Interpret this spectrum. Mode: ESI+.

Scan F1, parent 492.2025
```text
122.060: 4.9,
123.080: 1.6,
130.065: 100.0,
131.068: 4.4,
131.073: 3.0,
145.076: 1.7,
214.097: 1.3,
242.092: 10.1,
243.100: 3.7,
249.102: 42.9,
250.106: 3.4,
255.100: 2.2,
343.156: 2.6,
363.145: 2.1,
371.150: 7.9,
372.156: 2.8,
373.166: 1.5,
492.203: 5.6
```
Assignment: Best ion formula, uncertain: C28H30NO7+. A better scan would help confirm this. (p = 0.85). Elutes at 316 s.
Annotated peaks: 122.060: C7H8NO+ | 130.065: C9H8N+ | 371.150: C21H23O6+ | 492.203: C28H30NO7+ precursor

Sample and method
Sample origin: Streptomyces sp.
Instrument: Q Exactive
Time: 14 days
Medium: ISP-2 agar
Method: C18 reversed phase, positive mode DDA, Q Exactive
Extract: methanol
Material: culture extract
Dataset: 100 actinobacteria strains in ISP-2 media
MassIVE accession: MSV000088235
